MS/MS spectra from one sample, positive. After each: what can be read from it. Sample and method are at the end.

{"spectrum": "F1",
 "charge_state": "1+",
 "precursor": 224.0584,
 "peakList": {"224.057": [40, "C7H14NO5S+ (precursor)"], "205.085": 49, "200.972": 41, "182.048": [1000, "C5H12NO4S+ (C2H2O lost)"], "181.085": 57, "164.037": [89, "C5H10NO3S+ (C2H4O2 lost)"], "159.969": 112, "155.974": 37, "141.958": 60, "134.027": [251, "C4H8NO2S+ (C3H6O3 lost)"], "131.974": 41, "122.027": 39, "113.963": [74, "C3NO2S+ (C4H14O3 lost)"], "111.044": [44, "C6H7O2+ (CH7NO3S lost)"], "110.027": [217, "C2H8NO2S+ (C5H6O3 lost)"], "92.016": [304, "C2H6NOS+ (C5H8O4 lost)"], "86.060": [56, "C4H8NO+ (C3H6O4S lost)"], "69.033": [43, "C4H5O+ (C3H9NO4S lost)"]}}
Result: Best ion formula, uncertain: C7H14NO5S+. The call may need more than this one scan. (p = 0.64). Elutes at 20 s.
Ranked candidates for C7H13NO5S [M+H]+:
0.32 N-acetyl-methionine sulfone, CC(=O)NC(CCS(C)(=O)=O)C(=O)O
0.68 not listed

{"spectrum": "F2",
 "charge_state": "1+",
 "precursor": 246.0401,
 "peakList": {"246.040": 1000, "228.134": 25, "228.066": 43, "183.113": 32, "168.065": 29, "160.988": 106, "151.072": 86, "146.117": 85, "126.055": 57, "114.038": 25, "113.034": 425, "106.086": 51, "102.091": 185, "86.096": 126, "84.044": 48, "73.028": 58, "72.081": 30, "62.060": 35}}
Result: Fragments with one fitting formula: 168.065 C8H10NO3+, 113.034 C4H5N2O2+, 62.060 C2H8NO+. Elutes at 23 s.

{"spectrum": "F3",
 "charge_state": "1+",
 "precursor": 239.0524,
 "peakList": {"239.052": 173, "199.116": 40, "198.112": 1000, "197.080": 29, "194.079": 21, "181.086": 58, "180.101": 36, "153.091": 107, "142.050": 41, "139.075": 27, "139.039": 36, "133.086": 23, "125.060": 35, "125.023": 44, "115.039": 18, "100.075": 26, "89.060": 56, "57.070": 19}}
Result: Composition C9H12NaO6+; not identified further. Another ion of the same compound would help confirm this. Some main peaks are unassigned, so the spectrum may be mixed. Elutes at 36 s.

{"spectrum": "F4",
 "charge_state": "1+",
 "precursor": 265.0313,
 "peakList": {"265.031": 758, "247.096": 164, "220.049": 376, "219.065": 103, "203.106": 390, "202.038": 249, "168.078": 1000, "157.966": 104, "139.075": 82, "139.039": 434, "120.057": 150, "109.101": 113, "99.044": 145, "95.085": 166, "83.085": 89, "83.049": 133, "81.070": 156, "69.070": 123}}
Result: Best ion formula, uncertain: C10H10NaO7+. Another ion of the same compound would help confirm this. Elutes at 45 s.

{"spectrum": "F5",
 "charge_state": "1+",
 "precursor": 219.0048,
 "peakList": {"219.005": [207, "C8H8ClO5+ (precursor)"], "201.054": 121, "200.995": [1000, "C8H6ClO4+ (H2O lost)"], "194.982": 86, "191.070": 122, "176.971": 172, "173.000": [162, "C7H6ClO3+ (CH2O2 lost)"], "160.075": 91, "159.091": 80, "158.984": [74, "C6H4ClO3+ (C2H4O2 lost)"], "145.005": [155, "C6H6ClO2+ (C2H2O3 lost)"], "132.047": 98, "130.989": [193, "C5H4ClO2+ (C3H4O3 lost)"], "128.951": 60, "125.023": [136, "C6H5O3+ (C2H3ClO2 lost)"], "117.010": [158, "C5H6ClO+ (C3H2O4 lost)"], "104.053": 64, "102.958": [59, "C3ClO2+ (C5H8O3 lost)"]}}
Result: C8H8ClO5+; most likely C8H7ClO5 as [M+H]+. No structure assigned. (p = 0.79). Elutes at 65 s.

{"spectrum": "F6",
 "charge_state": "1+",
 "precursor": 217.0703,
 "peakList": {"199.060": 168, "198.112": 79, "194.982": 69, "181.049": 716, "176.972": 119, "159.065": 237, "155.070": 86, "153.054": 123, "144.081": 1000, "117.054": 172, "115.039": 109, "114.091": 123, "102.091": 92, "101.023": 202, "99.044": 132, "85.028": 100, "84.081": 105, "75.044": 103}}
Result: Losses from the precursor: H2O to 199.060, 2 H2O to 181.049, CH2O2 + H2O to 153.054, C5H8O4 to 85.028. Fragments with one fitting formula: 159.065 C7H11O4+, 155.070 C8H11O3+, 153.054 C8H9O3+, 117.054 C5H9O3+, 115.039 C5H7O3+, 101.023 C4H5O3+, 99.044 C5H7O2+, 85.028 C4H5O2+, 75.044 C3H7O2+. Elutes at 85 s.

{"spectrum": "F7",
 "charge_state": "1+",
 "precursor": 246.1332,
 "peakList": {"203.082": 88, "201.076": [165, "C9H13O5+ (C2H7N lost)"], "195.099": 84, "183.065": [178, "C9H11O4+ (C2H9NO lost)"], "176.972": 41, "175.087": 72, "165.088": 177, "151.072": 255, "151.015": 39, "133.101": 40, "132.102": [41, "C6H14NO2+ (C5H6O3 lost)"], "130.065": [43, "C9H8N+ (C2H12O5 lost)"], "91.054": [137, "C7H7+ (C4H13NO5 lost)"], "87.100": 80, "86.096": [1000, "C5H12N+ (C6H8O5 lost)"], "85.028": [41, "C4H5O2+ (C7H15NO3 lost)"], "81.070": [54, "C6H9+ (C5H11NO5 lost)"], "69.070": [61, "C5H9+ (C6H11NO5 lost)"]}}
Result: C11H20NO5+; most likely C11H19NO5 as [M+H]+. No structure assigned. (p = 0.73). Elutes at 100 s.

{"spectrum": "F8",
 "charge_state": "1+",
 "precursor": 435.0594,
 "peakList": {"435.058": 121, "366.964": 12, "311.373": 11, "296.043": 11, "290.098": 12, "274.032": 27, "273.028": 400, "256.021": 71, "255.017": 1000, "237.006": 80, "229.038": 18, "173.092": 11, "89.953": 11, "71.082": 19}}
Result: Ranked ion formulas (unconfirmed): C17H15N4O8S+ (83% of fragment height). Under C17H15N4O8S+: peaks explained: 273.028 C8H9N4O5S+, 237.006 C7H9O7S+. Elutes at 116 s.

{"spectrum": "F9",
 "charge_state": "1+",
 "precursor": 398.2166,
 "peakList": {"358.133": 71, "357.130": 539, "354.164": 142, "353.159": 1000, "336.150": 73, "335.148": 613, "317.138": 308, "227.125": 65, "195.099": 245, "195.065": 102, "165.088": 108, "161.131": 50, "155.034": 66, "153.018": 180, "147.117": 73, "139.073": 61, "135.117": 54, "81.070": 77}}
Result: Losses from the precursor: C2H7N to 353.159. Fragments with one fitting formula: 155.034 C7H7O4+, 147.117 C11H15+, 135.117 C10H15+, 81.070 C6H9+. Elutes at 159 s.

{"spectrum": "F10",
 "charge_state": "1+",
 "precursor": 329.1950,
 "peakList": {"329.196": [80, "C17H29O6+ (precursor)"], "311.184": [110, "C17H27O5+ (H2O lost)"], "293.174": [76, "C17H25O4+ (2 H2O lost)"], "275.164": [64, "C17H23O3+ (3 H2O lost)"], "227.127": [53, "C12H19O4+ (C5H10O2 lost)"], "191.106": 63, "181.122": [137, "C11H17O2+ (C6H12O4 lost)"], "163.111": [374, "C11H15O+ (C6H14O5 lost)"], "147.117": [104, "C11H15+ (C6H14O6 lost)"], "145.101": [140, "C11H13+ (C6H16O6 lost)"], "135.117": [237, "C10H15+ (C7H14O6 lost)"], "129.054": [1000, "C6H9O3+"], "123.117": [112, "C9H15+"], "116.107": 400, "111.044": [150, "C6H7O2+"], "105.070": [56, "C8H9+"], "85.065": [241, "C5H9O+"], "81.070": [58, "C6H9+"]}}
Result: C17H29O6+; most likely C17H28O6 as [M+H]+. No structure assigned. (p = 0.88). Elutes at 161 s.

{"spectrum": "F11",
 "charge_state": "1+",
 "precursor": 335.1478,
 "peakList": {"335.148": [1000, "C18H23O6+ (precursor)"], "317.138": [236, "C18H21O5+ (H2O lost)"], "299.127": [229, "C18H19O4+ (2 H2O lost)"], "294.066": 99, "293.059": 212, "288.052": 168, "281.117": [87, "C18H17O3+ (3 H2O lost)"], "271.132": [77, "C17H19O3+ (CH2O2 + H2O lost)"], "270.041": 129, "234.045": 68, "233.042": 186, "211.060": [212, "C10H11O5+ (C8H12O lost)"], "207.065": [113, "C11H11O4+ (C7H12O2 lost)"], "189.052": 187, "165.054": [186, "C9H9O3+ (C9H14O3 lost)"], "155.033": [68, "C7H7O4+ (C11H16O2 lost)"], "153.018": [252, "C7H5O4+ (C11H18O2 lost)"], "145.101": [85, "C11H13+ (C7H10O6 lost)"]}}
Result: Best ion formula, uncertain: C18H23O6+. (p = 0.69). Elutes at 167 s.

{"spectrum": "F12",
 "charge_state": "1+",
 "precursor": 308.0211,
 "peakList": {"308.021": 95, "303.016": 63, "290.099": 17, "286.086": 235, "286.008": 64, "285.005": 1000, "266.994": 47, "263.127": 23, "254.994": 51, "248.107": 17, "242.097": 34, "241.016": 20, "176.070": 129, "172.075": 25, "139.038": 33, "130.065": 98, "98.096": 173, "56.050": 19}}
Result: Fragments with one fitting formula: 130.065 C9H8N+, 98.096 C6H12N+. Elutes at 168 s.

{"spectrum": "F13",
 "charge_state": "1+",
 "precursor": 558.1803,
 "peakList": {"535.084": 37, "448.060": 34, "348.998": 61, "269.033": 126, "257.040": 67, "223.243": 29, "211.059": [1000, "C10H11O5+"], "165.054": [158, "C9H9O3+"], "161.046": 30, "106.142": 31, "70.093": 189, "70.088": 49}}
Result: Best ion formula, uncertain: C24H32NO14+. (p = 0.81). Elutes at 169 s.

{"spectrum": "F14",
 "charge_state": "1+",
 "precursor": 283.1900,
 "peakList": {"260.087": 583, "247.169": [121, "C16H23O2+ (2 H2O lost)"], "243.146": 113, "202.107": 146, "173.132": [107, "C13H17+ (C3H10O4 lost)"], "165.127": [188, "C11H17O+ (C5H10O3 lost)"], "149.132": [677, "C11H17+ (C5H10O4 lost)"], "147.117": [1000, "C11H15+ (C5H12O4 lost)"], "117.054": [311, "C5H9O3+ (C11H18O lost)"], "107.085": [110, "C8H11+ (C8H16O4 lost)"], "105.070": [257, "C8H9+ (C8H18O4 lost)"], "101.060": [146, "C5H9O2+ (C11H18O2 lost)"], "99.044": [195, "C5H7O2+ (C11H20O2 lost)"], "93.070": [108, "C7H9+ (C9H18O4 lost)"], "81.070": [241, "C6H9+"], "57.070": [107, "C4H9+"], "57.034": [108, "C3H5O+"], "55.054": [183, "C4H7+"]}}
Result: C16H27O4+; most likely C16H26O4 as [M+H]+. No structure assigned. (p = 0.80). Elutes at 176 s.

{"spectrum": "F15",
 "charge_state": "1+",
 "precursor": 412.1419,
 "peakList": {"412.141": [1000, "C19H26NO7S+ (precursor)"], "394.131": [701, "C19H24NO6S+ (H2O lost)"], "372.015": 513, "371.109": 207, "352.084": [542, "C16H18NO6S+ (C3H8O lost)"], "348.999": 175, "330.989": 391, "328.026": 211, "323.020": 359, "305.010": 945, "302.994": 202, "277.016": 178, "233.117": [499, "C14H17O3+ (C5H9NO4S lost)"], "217.122": [244, "C14H17O2+ (C5H9NO5S lost)"], "206.011": [450, "C6H8NO5S+"], "189.127": [289, "C13H17O+"], "178.017": [237, "C5H8NO4S+"], "133.101": 192}}
Result: C19H26NO7S+; most likely C19H25NO7S as [M+H]+. No structure assigned. Likely class: Macrolides and analogues. A better scan would help confirm this. (p = 0.88). Elutes at 180 s.
Ranked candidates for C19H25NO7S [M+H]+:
0.18 CC1CCCC(SCC(N)C(=O)O)CC(=O)c2c(O)cc(O)cc2CC(=O)O1 (in silico)
0.82 not listed

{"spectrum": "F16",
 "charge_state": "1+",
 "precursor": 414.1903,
 "peakList": {"414.190": [1000, "C23H28NO6+ (precursor)"], "374.128": 32, "373.125": 215, "368.181": 32, "350.173": 22, "312.169": 51, "311.125": 44, "221.081": [20, "C12H13O4+ (C11H15NO2 lost)"], "181.069": 21, "180.065": [378, "C9H10NO3+"], "147.117": [29, "C11H15+"], "145.101": [22, "C11H13+"], "134.060": [33, "C8H8NO+"], "116.070": [47, "C5H10NO2+"], "95.049": [43, "C6H7O+"], "86.096": [42, "C5H12N+"], "82.065": [54, "C5H8N+"], "58.065": [75, "C3H8N+"]}}
Result: C23H28NO6+; most likely C23H27NO6 as [M+H]+. No structure assigned. (p = 0.70). Elutes at 198 s.

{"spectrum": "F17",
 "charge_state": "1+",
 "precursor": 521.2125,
 "peakList": {"521.212": [739, "C25H33N2O10+ (precursor)"], "503.201": [1000, "C25H31N2O9+ (H2O lost)"], "493.217": [260, "C24H33N2O9+ (CO lost)"], "485.191": [617, "C25H29N2O8+ (2 H2O lost)"], "475.206": [587, "C24H31N2O8+ (CH2O2 lost)"], "346.164": [341, "C19H24NO5+ (C6H9NO5 lost)"], "328.153": [815, "C19H22NO4+ (C6H11NO6 lost)"], "309.071": [390, "C13H13N2O7+"], "300.158": [186, "C18H22NO3+"], "281.076": [167, "C12H13N2O6+"], "208.024": [181, "C9H6NO5+"], "180.029": [407, "C8H6NO4+"], "152.034": [193, "C7H6NO3+"], "147.117": [457, "C11H15+"], "130.050": [178, "C5H8NO3+"], "105.070": [233, "C8H9+"], "102.055": [181, "C4H8NO2+"], "84.044": [258, "C4H6NO+"]}}
Result: C25H33N2O10+; most likely C25H32N2O10 as [M+H]+. No structure assigned. (p = 0.79). Elutes at 206 s.

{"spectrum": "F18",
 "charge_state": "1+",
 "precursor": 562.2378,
 "peakList": {"562.238": [1000, "C27H36N3O10+ (precursor)"], "544.228": [346, "C27H34N3O9+ (H2O lost)"], "534.244": [630, "C26H36N3O9+ (CO lost)"], "516.233": [509, "C26H34N3O8+ (CH2O2 lost)"], "499.207": [512, "C26H31N2O8+ (CH5NO2 lost)"], "453.201": [287, "C25H29N2O6+ (C2H7NO4 lost)"], "387.190": [404, "C21H27N2O5+ (C6H9NO5 lost)"], "369.180": [412, "C21H25N2O4+ (C6H11NO6 lost)"], "352.153": [384, "C21H22NO4+"], "351.081": [236, "C15H15N2O8+"], "333.071": [394, "C15H13N2O7+"], "324.158": [504, "C20H22NO3+"], "286.143": [734, "C17H20NO3+"], "222.039": [338, "C10H8NO5+"], "147.117": [369, "C11H15+"], "133.101": 232, "95.049": [223, "C6H7O+"], "84.044": [312, "C4H6NO+"]}}
Result: Best ion formula, uncertain: C27H36N3O10+. Another ion of the same compound would help confirm this. (p = 0.76). Elutes at 208 s.

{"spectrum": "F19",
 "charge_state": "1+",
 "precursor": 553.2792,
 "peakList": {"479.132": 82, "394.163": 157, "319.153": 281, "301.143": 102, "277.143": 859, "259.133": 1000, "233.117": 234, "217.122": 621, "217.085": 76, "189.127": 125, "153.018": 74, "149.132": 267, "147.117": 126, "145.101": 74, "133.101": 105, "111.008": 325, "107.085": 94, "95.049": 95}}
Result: Possibly a dimer of the ion at 277.143. Ranked ion formulas (unconfirmed): C32H41O8+ (89% of fragment height). Under C32H41O8+: peaks explained: 319.153 C18H23O5+, 301.143 C18H21O4+, 277.143 C16H21O4+, 259.133 C16H19O3+, 233.117 C14H17O3+, 217.122 C14H17O2+, 217.085 C13H13O3+, 189.127 C13H17O+, 153.018 C7H5O4+, 149.132 C11H17+, 147.117 C11H15+, 145.101 C11H13+, 111.008 C5H3O3+, 107.085 C8H11+, 95.049 C6H7O+. Elutes at 217 s.

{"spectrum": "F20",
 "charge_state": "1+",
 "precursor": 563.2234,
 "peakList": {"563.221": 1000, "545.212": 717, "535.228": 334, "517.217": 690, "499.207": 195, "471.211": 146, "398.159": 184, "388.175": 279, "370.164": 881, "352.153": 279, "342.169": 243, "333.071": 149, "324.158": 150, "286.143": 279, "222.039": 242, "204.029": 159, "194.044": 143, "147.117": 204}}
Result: Losses from the precursor: CO to 535.228, CH2O2 + H2O to 499.207. Ranked ion formulas (unconfirmed): C27H35N2O11+ (100% of fragment height); C28H39N2O6S2+ (100% of fragment height). The first would be C27H34N2O11 as [M+H]+. Under C27H35N2O11+: peaks explained: 545.212 C27H33N2O10+, 535.228 C26H35N2O10+, 517.217 C26H33N2O9+, 499.207 C26H31N2O8+, 471.211 C25H31N2O7+, 398.159 C22H24NO6+, 388.175 C21H26NO6+, 370.164 C21H24NO5+, 352.153 C21H22NO4+, 342.169 C20H24NO4+, 333.071 C15H13N2O7+, 324.158 C20H22NO3+, 286.143 C17H20NO3+, 222.039 C10H8NO5+, 204.029 C10H6NO4+, 194.044 C9H8NO4+, 147.117 C11H15+. Elutes at 219 s.

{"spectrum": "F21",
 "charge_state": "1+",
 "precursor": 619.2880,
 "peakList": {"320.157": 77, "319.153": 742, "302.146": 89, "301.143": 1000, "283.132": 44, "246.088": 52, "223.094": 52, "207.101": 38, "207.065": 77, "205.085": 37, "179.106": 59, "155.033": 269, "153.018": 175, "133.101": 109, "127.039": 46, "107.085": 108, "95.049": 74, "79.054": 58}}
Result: Fragments with one fitting formula: 155.033 C7H7O4+, 107.085 C8H11+, 95.049 C6H7O+, 79.054 C6H7+. Elutes at 220 s.

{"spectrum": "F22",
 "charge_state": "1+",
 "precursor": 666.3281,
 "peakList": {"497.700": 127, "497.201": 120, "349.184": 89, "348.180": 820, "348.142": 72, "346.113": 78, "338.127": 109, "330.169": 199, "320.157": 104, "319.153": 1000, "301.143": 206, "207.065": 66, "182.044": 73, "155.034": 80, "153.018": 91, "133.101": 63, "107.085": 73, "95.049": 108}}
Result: Fragments with one fitting formula: 155.034 C7H7O4+, 107.085 C8H11+, 95.049 C6H7O+. Elutes at 221 s.

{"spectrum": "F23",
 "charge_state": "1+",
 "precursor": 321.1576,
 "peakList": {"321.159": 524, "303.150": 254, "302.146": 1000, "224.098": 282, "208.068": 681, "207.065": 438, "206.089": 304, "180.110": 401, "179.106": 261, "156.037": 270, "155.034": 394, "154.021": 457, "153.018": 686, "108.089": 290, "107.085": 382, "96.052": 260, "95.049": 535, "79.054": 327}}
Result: Fragments with one fitting formula: 107.085 C8H11+, 95.049 C6H7O+, 79.054 C6H7+. Elutes at 221 s.

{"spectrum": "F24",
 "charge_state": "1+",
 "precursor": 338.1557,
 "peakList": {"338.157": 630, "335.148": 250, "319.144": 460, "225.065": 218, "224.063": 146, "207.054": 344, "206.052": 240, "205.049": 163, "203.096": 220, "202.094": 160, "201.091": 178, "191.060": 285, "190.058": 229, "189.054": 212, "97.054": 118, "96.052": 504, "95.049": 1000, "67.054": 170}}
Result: Fragments with one fitting formula: 95.049 C6H7O+, 67.054 C5H7+. Elutes at 225 s.

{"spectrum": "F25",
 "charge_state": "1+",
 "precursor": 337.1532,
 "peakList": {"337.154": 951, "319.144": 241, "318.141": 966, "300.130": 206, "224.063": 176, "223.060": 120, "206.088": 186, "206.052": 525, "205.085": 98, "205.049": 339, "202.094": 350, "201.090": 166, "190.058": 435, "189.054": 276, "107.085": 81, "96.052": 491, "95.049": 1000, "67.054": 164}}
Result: Fragments with one fitting formula: 107.085 C8H11+, 95.049 C6H7O+, 67.054 C5H7+. Elutes at 226 s.

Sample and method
Sample origin: Alternaria
Instrument: Q Exactive
Time: 3 weeks
Extract: ethyl acetate
Method: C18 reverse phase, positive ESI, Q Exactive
Material: fungal culture extract
Study: Chemical and Genetic Fungal Diversity
Keywords: LCMS, ALTERNARIA
Accession: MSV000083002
